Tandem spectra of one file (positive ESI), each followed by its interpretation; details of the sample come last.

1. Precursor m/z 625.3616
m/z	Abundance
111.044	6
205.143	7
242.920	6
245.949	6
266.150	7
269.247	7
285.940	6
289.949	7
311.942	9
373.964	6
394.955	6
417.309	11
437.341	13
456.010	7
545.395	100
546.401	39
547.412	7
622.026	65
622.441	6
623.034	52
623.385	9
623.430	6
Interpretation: Ion formula probably C28H58NaO11S+. A better scan would help confirm this. Retention time: 7.2 min.

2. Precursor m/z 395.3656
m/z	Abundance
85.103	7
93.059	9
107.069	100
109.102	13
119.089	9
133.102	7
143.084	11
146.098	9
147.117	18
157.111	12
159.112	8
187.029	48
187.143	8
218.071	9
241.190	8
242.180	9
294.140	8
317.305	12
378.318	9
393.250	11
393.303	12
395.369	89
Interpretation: Ion formula C29H47+; adduct and structure open. A better scan would help confirm this. Some main peaks are unassigned, so the spectrum may be mixed. Retention time: 7.2 min.

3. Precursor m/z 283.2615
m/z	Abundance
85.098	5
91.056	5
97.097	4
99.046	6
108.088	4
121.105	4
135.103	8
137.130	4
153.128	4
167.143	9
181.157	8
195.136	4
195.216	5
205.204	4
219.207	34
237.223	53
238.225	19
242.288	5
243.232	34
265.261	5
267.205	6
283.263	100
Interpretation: Probably FA 16:1 ethyl ester, C18H34O2, as [M+H]+. Retention time: 7.2 min.
Assigned peaks: 283.263: C18H35O2+ (precursor); 243.232: C15H31O2+ (loss of C3H4); 237.223: C16H29O+ (loss of C2H6O); 181.157: C12H21O+; 167.143: C11H19O+; 153.128: C10H17O+

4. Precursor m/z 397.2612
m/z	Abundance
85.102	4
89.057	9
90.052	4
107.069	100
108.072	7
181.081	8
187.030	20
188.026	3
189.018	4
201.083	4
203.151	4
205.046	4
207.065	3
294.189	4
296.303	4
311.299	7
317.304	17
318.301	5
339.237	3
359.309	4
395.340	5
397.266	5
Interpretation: Ion formula probably C19H41O6S+. A better scan would help confirm this. Retention time: 7.2 min.
Ranked candidates for C19H40O6S [M+H]+: CCCCCCCCCCCC(CCS(=O)(=O)O)COCCOCCO: 13%; 2-(2-pentadecoxyethoxy)ethyl hydrogen sulfate, CCCCCCCCCCCCCCCOCCOCCOS(=O)(=O)O: 3%; something else: 84%
Assigned peaks: 317.304: C19H41O3+ (loss of SO3); 107.069: C4H11O3+

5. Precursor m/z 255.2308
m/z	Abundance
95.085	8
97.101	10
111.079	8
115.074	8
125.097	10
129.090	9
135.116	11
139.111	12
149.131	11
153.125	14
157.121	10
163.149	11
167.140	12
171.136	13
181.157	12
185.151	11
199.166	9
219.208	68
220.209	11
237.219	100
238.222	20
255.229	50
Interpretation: Ion formula C16H31O2+; adduct and structure open. A better scan would help confirm this. Retention time: 7.2 min.

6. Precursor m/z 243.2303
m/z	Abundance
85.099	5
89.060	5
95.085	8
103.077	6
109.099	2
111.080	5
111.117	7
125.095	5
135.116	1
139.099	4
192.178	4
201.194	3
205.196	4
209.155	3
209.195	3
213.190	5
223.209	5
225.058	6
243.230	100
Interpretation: Ion C15H31O2+, likely [M+H]+ of C15H30O2; structure open. Retention time: 7.3 min.

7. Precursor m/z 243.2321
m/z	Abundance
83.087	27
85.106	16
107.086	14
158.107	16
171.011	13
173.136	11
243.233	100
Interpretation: Ion formula C15H31O2+; adduct and structure open. A better scan would help confirm this. Retention time: 7.3 min.

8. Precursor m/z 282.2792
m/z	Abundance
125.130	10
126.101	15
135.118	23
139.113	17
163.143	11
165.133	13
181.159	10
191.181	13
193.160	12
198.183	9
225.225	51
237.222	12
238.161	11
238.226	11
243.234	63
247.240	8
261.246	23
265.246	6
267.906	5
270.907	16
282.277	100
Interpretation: Ion formula C18H36NO+; adduct and structure open. A better scan would help confirm this. Some main peaks are unassigned, so the spectrum may be mixed. Retention time: 7.3 min.

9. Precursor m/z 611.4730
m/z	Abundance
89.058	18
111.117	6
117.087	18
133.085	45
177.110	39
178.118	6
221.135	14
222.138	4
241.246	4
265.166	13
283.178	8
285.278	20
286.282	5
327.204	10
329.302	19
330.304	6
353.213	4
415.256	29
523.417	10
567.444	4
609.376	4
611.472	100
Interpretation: Tentatively CCCCCCCCCCCCCCOCCOCCOCCOCCOCCOCCOCCOCCOCCO or a related isomer (C32H66O10, [M+H]+). Likely class: Organooxygen compounds. Retention time: 7.3 min.
Ranked candidates for C32H66O10 [M+H]+: CCCCCCCCCCCCCCOCCOCCOCCOCCOCCOCCOCCOCCOCCO: 70%; something else: 30%
Assigned peaks: 611.472: C32H67O10+ (precursor); 567.444: C30H63O9+ (loss of C2H4O); 523.417: C28H59O8+ (loss of C4H8O2); 415.256: C18H39O10+; 353.213: C16H33O8+; 329.302: C20H41O3+; 285.278: C18H37O2+; 265.166: C12H25O6+; 177.110: C8H17O4+; 133.085: C6H13O3+; 111.117: C8H15+; 89.058: C4H9O2+

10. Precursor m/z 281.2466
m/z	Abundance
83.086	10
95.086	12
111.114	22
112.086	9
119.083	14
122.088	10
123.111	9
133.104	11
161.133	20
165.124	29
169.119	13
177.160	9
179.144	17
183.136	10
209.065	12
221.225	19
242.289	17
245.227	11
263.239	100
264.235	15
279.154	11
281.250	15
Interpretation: Ion formula C18H33O2+; adduct and structure open. Retention time: 7.5 min.

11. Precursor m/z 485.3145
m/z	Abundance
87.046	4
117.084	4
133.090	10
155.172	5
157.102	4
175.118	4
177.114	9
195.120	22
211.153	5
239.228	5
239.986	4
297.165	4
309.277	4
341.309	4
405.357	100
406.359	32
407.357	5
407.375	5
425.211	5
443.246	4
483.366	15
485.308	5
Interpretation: Ion formula probably C23H49O8S+. This ion alone may not settle the call. Retention time: 7.5 min.
Assigned peaks: 405.357: C23H49O5+ (loss of SO3); 309.277: C20H37O2+; 195.120: C12H19S+; 157.102: C12H13+

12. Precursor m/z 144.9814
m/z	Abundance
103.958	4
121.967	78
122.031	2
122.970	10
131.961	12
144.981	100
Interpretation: Likely inorganic or metal-containing ion. Retention time: 7.6 min.

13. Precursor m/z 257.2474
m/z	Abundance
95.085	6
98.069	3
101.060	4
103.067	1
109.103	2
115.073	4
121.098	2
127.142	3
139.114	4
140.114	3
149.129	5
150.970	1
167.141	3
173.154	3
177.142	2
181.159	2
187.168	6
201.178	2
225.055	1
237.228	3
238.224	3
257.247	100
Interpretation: Ion formula C16H33O2+; adduct and structure open. Retention time: 7.6 min.

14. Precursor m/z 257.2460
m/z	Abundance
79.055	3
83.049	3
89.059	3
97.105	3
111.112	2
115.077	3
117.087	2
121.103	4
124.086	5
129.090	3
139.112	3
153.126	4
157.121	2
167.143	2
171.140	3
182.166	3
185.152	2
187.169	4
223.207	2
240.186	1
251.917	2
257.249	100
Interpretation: Ion formula probably C16H33O2+. Retention time: 7.6 min.

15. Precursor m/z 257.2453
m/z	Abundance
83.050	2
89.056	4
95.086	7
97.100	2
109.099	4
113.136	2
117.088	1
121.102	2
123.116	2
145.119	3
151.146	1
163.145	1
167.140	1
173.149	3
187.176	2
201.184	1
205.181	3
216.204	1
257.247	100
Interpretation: Ion formula C16H33O2+; adduct and structure open. A better scan would help confirm this. Retention time: 7.6 min.

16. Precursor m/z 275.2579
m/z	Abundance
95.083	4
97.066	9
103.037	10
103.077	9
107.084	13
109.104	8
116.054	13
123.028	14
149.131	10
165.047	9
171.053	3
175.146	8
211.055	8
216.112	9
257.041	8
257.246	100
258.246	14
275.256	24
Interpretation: Ion formula probably C16H35O3+. A better scan would help confirm this. Retention time: 7.7 min.
Assigned peaks: 275.256: C16H35O3+ (precursor); 257.246: C16H33O2+ (loss of H2O)

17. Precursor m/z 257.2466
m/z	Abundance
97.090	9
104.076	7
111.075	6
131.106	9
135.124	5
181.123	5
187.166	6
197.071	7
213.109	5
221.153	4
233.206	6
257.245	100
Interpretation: Ion formula C16H33O2+; adduct and structure open. A better scan would help confirm this. Retention time: 7.7 min.

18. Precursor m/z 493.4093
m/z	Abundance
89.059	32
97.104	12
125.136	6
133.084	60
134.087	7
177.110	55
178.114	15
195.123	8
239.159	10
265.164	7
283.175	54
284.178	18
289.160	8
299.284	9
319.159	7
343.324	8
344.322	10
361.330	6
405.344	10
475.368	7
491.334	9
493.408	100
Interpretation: Ion formula probably C27H57O7+. Retention time: 7.7 min.
Ranked candidates for C27H56O7 [M+H]+: CCCCCCCCCCCCCCCOCCOCCOCCOCCOCCOCCO: 15%; CC(C)CCCC(C)CCCC(C)CCOCCOCCOCCOCCOCCOCCO: 3%; something else: 82%
Assigned peaks: 493.408: C27H57O7+ (precursor); 361.330: C21H45O4+; 283.175: C12H27O7+; 265.164: C12H25O6+; 195.123: C8H19O5+

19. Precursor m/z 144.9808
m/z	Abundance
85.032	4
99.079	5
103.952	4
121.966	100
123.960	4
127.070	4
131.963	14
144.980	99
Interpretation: Likely inorganic or metal-containing ion. Retention time: 7.7 min.

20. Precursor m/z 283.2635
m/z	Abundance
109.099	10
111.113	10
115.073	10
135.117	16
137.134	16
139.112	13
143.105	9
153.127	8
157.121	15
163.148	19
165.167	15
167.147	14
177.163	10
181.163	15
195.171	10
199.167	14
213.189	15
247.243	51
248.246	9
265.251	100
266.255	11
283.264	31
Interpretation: Ion formula C18H35O2+; adduct and structure open. A better scan would help confirm this. Retention time: 7.8 min.
Assigned peaks: 283.264: C18H35O2+ (precursor); 265.251: C18H33O+ (loss of H2O); 247.243: C18H31+ (loss of 2 H2O); 157.121: C9H17O2+; 153.127: C10H17O+; 143.105: C8H15O2+; 139.112: C9H15O+; 135.117: C10H15+

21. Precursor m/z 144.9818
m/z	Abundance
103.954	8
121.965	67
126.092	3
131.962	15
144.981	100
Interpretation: Likely inorganic or metal-containing ion. Retention time: 7.8 min.

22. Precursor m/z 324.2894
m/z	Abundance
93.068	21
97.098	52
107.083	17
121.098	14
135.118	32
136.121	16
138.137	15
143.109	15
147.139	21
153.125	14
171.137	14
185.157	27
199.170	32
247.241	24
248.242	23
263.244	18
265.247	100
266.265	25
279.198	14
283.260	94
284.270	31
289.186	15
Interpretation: Ion formula C20H38NO2+; adduct and structure open. Some main peaks are unassigned, so the spectrum may be mixed. Retention time: 7.8 min.

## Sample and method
Organism: Homo sapiens
Instrument: maXis
Preparation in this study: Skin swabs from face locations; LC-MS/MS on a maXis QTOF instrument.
Sample: time: end of washout, week 4; material: facial skin swab; treatment: no cleanser (washout, water only)
Title: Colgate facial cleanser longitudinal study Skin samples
Tags: Facial cleanser, skin, temporal
